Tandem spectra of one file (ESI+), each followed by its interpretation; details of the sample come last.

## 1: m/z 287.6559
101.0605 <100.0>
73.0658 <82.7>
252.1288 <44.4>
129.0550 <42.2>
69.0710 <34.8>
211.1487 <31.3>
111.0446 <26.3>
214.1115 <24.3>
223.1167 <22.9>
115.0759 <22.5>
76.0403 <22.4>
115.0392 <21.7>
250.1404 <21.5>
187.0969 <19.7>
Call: By mass alone: 76.0403 C2H6NO2+, 73.0658 C4H9O+. No formula scored well. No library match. RT = 10.5 min

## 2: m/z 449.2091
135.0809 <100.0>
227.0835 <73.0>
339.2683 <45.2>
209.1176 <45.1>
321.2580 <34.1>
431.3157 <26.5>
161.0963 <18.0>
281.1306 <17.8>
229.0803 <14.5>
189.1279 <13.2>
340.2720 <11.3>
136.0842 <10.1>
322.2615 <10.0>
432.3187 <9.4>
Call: Likely formula C25H33ClO5 ([M+H]+, ion C25H34ClO5+). Likely class: Benzene and substituted derivatives. RT = 10.5 min.
Peak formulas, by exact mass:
  135.0809 = C9H11O+
  161.0963 = C11H13O+
  189.1279 = C13H17O+
  209.1176 = C12H17O3+
  227.0835 = C12H16ClO2+
  281.1306 = C16H22ClO2+

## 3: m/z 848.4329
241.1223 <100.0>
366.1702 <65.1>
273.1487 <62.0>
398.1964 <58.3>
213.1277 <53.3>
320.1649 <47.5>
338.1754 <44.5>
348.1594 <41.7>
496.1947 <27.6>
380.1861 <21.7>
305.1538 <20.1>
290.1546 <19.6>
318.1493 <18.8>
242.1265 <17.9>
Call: Likely formula C23H29NO6 ([2M+NH4]+, ion C46H62N3O12+). This ion alone may not settle the call. RT = 10.6 min.
Peak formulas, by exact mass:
  213.1277 = C15H17O+
  241.1223 = C16H17O2+
  273.1487 = C17H21O3+
  290.1546 = C20H20NO+
  305.1538 = C21H21O2+
  318.1493 = C21H20NO2+
  320.1649 = C21H22NO2+
  338.1754 = C21H24NO3+
  348.1594 = C22H22NO3+
  366.1702 = C22H24NO4+
  380.1861 = C23H26NO4+
  398.1964 = C23H28NO5+
  496.1947 = C22H30N3O10+

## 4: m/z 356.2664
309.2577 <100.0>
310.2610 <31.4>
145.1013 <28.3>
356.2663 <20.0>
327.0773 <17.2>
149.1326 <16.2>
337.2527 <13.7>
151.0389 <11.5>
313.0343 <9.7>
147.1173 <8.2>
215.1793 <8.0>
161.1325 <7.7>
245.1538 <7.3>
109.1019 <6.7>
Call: Best ion formula, uncertain: C24H35O2+. The selected precursor is its M+1 isotope peak. RT = 10.6 min

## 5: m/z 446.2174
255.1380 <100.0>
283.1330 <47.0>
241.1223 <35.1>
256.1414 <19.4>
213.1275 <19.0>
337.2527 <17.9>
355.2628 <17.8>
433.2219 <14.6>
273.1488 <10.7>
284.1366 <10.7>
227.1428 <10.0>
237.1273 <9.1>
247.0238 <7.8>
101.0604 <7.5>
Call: Best ion formula, uncertain: C24H32NO7+. RT = 10.7 min.
Peak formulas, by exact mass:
  101.0604 = C5H9O2+
  213.1275 = C15H17O+
  237.1273 = C17H17O+
  241.1223 = C16H17O2+
  247.0238 = C12H7O6+
  255.1380 = C17H19O2+
  273.1488 = C17H21O3+
  283.1330 = C18H19O3+

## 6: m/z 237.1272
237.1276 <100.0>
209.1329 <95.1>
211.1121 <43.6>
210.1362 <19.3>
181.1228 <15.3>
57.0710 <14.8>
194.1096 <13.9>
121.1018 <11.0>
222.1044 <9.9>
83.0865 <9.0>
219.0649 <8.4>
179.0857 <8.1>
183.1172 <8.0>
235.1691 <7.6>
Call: Best ion formula, uncertain: C17H17O+. RT = 10.7 min.
Peak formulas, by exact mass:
  57.0710 = C4H9+
  83.0865 = C6H11+
  121.1018 = C9H13+
  179.0857 = C14H11+ loss of C3H6O
  183.1172 = C14H15+ loss of C3H2O
  194.1096 = C15H14+•
  209.1329 = C16H17+ loss of CO
  211.1121 = C15H15O+ loss of C2H2
  222.1044 = C16H14O+•
  237.1276 = C17H17O+ (precursor)

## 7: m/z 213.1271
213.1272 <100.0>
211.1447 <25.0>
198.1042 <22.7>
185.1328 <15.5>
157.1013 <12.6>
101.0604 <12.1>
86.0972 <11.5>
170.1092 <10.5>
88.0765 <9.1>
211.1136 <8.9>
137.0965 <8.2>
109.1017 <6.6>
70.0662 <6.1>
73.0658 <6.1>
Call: Mass differences fit CO to 185.1328. By mass alone: 157.1013 C12H13+, 137.0965 C9H13O+, 109.1017 C8H13+, 73.0658 C4H9O+. No formula scored well. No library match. RT = 10.8 min

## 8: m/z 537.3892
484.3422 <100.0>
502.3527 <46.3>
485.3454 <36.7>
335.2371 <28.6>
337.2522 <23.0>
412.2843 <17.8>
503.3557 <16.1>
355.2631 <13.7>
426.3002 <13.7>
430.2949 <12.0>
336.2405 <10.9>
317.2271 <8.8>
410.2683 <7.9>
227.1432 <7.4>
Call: Likely formula C30H49NO6 ([M+NH4]+, ion C30H53N2O6+). Likely class: Steroids and steroid derivatives. RT = 10.8 min.
Peak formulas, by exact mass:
  227.1432 = C16H19O+
  412.2843 = C23H40O6+•
  426.3002 = C27H40NO3+
  484.3422 = C30H46NO4+ loss of 2 H2O + NH3
  502.3527 = C30H48NO5+ loss of H2O + NH3

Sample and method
Sample origin: Fusarium fujikuroi
MS platform: Q Exactive
Sample: treatment: conditioned medium of R. solanacearum ΔrmyA mutant (no ralsolamycin); medium: low-nitrogen ICI medium (6 mM NH4NO3); material: culture extract
Project: Fusarium
Tags: Co-Culture 10% ICI 100% ICI
MassIVE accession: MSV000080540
